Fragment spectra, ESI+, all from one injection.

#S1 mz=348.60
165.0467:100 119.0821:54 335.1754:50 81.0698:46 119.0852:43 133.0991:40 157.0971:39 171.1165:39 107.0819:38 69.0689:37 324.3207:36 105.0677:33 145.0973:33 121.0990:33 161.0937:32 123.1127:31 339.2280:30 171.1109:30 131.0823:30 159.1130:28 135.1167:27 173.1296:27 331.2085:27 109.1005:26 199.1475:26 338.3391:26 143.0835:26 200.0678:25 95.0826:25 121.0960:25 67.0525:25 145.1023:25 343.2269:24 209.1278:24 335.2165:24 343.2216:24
Low-mass fragments fit 135.1167 C10H15+, 119.0852 C9H11+, 107.0819 C3H11N2O2+, 81.0698 C6H9+. Retention time: 1722 s.

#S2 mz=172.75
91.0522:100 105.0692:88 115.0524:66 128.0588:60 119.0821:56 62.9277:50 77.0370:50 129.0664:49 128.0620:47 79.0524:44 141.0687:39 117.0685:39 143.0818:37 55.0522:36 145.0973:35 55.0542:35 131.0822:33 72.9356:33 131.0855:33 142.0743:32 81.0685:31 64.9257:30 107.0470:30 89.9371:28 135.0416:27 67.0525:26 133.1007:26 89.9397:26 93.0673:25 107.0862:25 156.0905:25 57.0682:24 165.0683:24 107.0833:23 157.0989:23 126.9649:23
Unassigned. Retention time: 1722 s.

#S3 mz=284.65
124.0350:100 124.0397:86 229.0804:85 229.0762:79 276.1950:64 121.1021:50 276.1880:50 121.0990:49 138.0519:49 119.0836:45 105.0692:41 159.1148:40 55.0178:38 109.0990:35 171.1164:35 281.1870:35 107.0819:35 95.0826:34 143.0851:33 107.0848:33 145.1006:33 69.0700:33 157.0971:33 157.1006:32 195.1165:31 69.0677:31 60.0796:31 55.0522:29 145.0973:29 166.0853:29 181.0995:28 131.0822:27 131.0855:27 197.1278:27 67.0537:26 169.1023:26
Low-mass fragments fit 69.0700 C5H9+, 55.0178 C3H3O+. Retention time: 1722 s.

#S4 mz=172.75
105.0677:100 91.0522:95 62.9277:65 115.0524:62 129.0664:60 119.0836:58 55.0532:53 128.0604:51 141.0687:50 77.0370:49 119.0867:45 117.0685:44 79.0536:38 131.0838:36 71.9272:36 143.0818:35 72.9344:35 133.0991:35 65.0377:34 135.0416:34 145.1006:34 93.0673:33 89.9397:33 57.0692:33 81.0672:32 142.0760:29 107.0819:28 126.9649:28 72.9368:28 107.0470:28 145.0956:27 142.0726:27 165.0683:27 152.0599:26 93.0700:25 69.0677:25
Unknown. Retention time: 1723 s.

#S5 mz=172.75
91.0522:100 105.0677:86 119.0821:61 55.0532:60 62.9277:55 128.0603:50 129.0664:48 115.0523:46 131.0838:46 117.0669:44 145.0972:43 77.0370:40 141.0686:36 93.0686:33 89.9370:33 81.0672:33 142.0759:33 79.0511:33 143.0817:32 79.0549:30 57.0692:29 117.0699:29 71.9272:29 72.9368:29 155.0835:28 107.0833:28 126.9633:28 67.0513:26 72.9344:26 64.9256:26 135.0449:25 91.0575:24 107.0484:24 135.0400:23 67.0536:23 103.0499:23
Unknown. Retention time: 1724 s.

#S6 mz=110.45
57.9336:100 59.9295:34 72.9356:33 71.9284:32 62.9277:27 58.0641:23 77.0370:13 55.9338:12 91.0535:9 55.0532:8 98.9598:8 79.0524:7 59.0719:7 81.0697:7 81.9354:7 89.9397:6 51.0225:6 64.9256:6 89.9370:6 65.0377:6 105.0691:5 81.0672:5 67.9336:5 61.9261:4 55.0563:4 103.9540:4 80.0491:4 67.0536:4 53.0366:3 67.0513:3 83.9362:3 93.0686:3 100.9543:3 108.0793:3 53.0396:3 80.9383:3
No annotation. Retention time: 1724 s.

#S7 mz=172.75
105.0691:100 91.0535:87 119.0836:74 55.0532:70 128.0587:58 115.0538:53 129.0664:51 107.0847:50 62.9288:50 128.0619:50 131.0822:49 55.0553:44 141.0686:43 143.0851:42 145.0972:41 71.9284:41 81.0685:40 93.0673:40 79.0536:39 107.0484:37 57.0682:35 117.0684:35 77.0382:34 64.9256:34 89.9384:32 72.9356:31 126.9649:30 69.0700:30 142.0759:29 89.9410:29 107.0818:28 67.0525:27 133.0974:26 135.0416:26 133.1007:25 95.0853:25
Unassigned. Retention time: 1724 s.

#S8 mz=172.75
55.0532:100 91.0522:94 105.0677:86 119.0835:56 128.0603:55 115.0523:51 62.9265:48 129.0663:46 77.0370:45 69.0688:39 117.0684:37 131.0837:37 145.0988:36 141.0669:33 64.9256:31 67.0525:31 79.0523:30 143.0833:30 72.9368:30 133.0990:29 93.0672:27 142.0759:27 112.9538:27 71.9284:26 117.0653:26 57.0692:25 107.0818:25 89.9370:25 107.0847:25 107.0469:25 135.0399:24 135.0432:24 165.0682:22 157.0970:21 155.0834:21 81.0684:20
No confident match or formula. Retention time: 1725 s.

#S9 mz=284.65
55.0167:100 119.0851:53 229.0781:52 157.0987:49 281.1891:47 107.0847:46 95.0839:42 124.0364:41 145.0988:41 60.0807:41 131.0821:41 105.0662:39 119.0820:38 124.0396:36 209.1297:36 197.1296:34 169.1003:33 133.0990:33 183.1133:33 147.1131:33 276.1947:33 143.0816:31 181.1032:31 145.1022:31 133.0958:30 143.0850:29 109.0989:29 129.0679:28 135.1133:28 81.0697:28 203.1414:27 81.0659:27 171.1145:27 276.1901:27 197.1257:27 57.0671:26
Low-mass fragments fit 81.0697 C6H9+, 60.0807 C3H10N+. Retention time: 1725 s.

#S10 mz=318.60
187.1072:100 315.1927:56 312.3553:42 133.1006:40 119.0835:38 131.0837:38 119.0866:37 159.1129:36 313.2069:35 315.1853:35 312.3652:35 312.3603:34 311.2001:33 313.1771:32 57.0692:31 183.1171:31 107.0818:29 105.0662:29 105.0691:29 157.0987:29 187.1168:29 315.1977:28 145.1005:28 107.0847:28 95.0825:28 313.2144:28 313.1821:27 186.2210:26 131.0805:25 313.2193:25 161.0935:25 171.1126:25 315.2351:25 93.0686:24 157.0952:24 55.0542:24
Low-mass fragments fit 107.0818 C3H11N2O2+, 105.0662 C3H9N2O2+, 55.0542 C4H7+. Retention time: 1725 s.

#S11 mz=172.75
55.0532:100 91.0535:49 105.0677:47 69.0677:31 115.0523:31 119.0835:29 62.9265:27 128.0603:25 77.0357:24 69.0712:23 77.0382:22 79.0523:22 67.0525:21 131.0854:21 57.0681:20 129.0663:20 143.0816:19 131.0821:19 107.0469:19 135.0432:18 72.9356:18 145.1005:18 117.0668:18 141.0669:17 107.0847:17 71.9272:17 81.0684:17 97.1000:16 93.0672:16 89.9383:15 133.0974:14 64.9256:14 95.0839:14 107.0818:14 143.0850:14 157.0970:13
Unknown. Retention time: 1726 s.

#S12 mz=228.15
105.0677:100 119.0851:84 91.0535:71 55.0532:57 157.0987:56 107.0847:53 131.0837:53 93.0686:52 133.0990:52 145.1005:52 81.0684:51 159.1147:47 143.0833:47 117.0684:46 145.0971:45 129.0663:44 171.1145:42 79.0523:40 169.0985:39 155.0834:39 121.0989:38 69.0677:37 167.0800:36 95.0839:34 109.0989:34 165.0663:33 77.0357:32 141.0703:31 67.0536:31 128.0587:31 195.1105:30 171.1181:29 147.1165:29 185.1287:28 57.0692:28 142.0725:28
Low-mass fragments fit 147.1165 C11H15+, 141.0703 C11H9+. Retention time: 1726 s.

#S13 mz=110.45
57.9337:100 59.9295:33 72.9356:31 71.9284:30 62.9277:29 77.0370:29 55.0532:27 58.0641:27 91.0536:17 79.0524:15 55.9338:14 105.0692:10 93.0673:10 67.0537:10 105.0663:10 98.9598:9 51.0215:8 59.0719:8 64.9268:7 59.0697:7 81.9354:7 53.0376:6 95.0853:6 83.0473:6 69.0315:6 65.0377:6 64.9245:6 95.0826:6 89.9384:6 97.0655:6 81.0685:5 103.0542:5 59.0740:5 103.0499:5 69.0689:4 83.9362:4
Not annotated. Retention time: 1726 s.

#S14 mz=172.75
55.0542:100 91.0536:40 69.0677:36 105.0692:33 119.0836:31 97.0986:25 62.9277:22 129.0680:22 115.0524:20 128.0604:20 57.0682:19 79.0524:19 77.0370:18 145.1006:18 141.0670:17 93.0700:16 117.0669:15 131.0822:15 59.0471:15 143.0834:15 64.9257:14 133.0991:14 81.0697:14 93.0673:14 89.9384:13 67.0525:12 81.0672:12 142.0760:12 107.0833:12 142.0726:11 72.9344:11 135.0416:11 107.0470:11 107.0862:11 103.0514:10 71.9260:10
Not annotated. Retention time: 1726 s.

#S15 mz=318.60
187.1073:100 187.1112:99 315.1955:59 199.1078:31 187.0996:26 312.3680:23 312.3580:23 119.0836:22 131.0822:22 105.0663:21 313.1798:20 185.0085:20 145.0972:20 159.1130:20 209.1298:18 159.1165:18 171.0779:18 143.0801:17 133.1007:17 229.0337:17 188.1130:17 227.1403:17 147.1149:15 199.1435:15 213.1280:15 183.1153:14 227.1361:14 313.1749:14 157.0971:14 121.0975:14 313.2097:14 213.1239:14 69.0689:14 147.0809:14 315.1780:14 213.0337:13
Low-mass fragments fit 105.0663 C3H9N2O2+. Retention time: 1727 s.

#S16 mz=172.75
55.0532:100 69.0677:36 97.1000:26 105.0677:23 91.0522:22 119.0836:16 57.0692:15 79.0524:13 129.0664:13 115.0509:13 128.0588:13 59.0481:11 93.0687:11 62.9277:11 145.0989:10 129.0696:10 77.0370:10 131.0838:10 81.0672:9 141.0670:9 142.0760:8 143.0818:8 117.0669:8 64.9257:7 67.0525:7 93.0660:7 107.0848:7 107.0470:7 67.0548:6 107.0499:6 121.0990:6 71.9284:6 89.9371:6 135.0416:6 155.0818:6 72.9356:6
No annotation. Retention time: 1727 s.

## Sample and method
Study organism: Water
Preparation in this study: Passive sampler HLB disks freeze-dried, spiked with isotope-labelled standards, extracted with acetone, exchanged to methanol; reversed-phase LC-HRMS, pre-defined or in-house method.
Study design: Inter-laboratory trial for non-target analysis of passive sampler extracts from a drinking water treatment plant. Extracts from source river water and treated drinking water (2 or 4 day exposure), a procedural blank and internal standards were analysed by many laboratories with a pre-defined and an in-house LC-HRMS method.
Run details: material: river water passive sampler extract; method: in-house method, reversed-phase LC-HRMS
Tags: Network
Accession: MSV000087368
